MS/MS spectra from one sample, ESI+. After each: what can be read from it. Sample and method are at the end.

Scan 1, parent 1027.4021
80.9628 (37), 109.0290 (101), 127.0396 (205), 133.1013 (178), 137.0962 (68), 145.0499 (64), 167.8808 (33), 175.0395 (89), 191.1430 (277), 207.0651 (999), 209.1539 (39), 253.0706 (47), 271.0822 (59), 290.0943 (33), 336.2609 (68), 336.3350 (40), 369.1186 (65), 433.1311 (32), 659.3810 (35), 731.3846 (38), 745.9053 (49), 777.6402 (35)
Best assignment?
By mass alone: 133.1013 C10H13+, 127.0396 C6H7O3+, 109.0290 C6H5O2+. No confident formula. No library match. Observed at 328 s.

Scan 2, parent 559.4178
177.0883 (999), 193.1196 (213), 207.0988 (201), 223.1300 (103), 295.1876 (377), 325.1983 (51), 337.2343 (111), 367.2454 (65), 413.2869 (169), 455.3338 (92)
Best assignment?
Peaks explained: 193.1196 C8H13N6+, 177.0883 C7H9N6+. Best ion formula, uncertain: C27H55N6O6+. Observed at 506 s.
Structure candidates for C27H54N6O6 [M+H]+, most likely first: CC(C)OCN(COC(C)C)c1nc(N(COC(C)C)COC(C)C)nc(N(COC(C)C)COC(C)C)n1: 45%; other: 55%

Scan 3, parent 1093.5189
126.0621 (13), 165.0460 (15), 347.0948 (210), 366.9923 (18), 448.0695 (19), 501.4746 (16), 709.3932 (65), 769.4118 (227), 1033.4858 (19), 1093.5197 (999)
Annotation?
Mass differences fit C12H20O10 to 769.4118. Best ion formula, uncertain: C53H82NaO22+. Observed at 382 s.

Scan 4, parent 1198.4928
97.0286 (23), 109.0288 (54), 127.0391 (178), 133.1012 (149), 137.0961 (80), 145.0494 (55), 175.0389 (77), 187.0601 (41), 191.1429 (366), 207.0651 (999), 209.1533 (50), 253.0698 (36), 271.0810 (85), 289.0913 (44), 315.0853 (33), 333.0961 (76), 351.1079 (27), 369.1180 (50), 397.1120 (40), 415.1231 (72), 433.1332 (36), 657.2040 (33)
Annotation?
By mass alone: 133.1012 C10H13+, 127.0391 C6H7O3+, 109.0288 C6H5O2+. No confident formula. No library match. Observed at 327 s.

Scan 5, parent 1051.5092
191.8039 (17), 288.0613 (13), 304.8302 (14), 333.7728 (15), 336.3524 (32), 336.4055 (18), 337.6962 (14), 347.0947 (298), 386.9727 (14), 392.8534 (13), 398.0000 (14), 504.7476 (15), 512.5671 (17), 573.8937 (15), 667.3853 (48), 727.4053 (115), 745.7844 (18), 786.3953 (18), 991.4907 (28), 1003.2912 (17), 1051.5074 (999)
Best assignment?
Mass differences fit C12H20O10 to 727.4053. Best ion formula, uncertain: C51H80NaO21+. A better scan would help confirm this. Observed at 348 s.
Structure candidates for C51H80O21 [M+Na]+, most likely first: C=C1CCC2(C(=O)OC3OC(COC4OC(CO)C(O)C(O)C4O)C(O)C(O)C3O)CCC3(C)C(=CCC4C5(C)CCC(OC6OCC(O)C(OC7OCC(O)C(O)C7O)C6O)C(C)(C)C5CCC43C)C2C1: 14%; other: 86%

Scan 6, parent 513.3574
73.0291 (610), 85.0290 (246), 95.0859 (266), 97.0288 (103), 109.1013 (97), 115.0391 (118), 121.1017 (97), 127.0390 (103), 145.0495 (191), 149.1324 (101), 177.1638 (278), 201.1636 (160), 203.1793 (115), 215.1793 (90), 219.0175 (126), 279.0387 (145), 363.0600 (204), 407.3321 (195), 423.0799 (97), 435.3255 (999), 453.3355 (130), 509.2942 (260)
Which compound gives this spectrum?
Mass differences fit C2H4O2 to 453.3355. Best ion formula, uncertain: C32H49O5+. Observed at 322 s.

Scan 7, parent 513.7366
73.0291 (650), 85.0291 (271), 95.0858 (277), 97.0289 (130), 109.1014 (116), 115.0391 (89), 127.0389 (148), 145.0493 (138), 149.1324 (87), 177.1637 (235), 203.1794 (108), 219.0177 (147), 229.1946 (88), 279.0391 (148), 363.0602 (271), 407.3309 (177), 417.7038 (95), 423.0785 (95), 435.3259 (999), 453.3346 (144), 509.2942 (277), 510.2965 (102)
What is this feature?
By mass alone: 95.0858 C7H11+, 85.0291 C4H5O2+, 73.0291 C3H5O2+. No confident formula. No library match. Observed at 323 s.

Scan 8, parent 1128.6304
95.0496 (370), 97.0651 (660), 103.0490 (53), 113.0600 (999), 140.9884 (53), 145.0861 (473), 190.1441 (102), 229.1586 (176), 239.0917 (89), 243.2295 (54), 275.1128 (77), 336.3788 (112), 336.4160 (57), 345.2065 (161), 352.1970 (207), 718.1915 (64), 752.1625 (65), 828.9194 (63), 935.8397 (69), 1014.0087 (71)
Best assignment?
By mass alone: 145.0861 C7H13O3+, 113.0600 C6H9O2+, 97.0651 C6H9O+. No confident formula. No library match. Observed at 397 s.

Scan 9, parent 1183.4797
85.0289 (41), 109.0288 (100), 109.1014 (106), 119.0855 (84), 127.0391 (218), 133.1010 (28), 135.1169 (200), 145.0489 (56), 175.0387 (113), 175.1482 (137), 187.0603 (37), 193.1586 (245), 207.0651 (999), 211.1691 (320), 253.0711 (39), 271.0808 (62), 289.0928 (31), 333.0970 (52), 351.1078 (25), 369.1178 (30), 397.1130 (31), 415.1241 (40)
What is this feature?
By mass alone: 135.1169 C10H15+, 127.0391 C6H7O3+, 109.1014 C8H13+. No confident formula. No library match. Observed at 330 s.

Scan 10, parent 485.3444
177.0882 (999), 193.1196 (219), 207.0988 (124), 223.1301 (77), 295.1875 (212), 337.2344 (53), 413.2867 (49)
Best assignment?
Formula candidates: C25H50NaO7+ (100% of fragment height). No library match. Observed at 506 s.

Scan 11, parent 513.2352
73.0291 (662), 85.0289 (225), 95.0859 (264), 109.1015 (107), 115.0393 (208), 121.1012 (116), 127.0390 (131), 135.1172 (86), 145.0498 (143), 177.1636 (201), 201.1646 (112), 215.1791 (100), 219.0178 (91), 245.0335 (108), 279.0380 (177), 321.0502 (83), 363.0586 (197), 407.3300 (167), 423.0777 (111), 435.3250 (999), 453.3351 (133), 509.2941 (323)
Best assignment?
Likely formula C26H32N4O7 ([M+H]+, ion C26H33N4O7+). A better scan would help confirm this. Observed at 324 s.

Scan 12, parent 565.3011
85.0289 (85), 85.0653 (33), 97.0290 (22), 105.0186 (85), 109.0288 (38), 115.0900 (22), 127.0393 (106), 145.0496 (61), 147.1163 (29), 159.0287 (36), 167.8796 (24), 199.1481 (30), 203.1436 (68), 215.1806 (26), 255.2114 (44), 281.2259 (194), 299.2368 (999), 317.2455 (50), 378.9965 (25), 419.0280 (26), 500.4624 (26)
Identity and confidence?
Likely formula C30H44O10 ([M+H]+, ion C30H45O10+). Likely class: Steroids and steroid derivatives. Observed at 378 s.
Structure candidates for C30H44O10 [M+H]+, most likely first: CC(=O)C1CCC2C3CC=C4CC(OC5OC(COC(=O)CC(=O)O)C(O)C(O)C5O)CCC4(C)C3CCC12C (in silico): 19%; other: 81%

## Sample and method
Sample origin: Canistrum seidelianum
Instrument: Orbitrap Fusion
Material: leaf
Setting: botanical garden, adult live plants
Data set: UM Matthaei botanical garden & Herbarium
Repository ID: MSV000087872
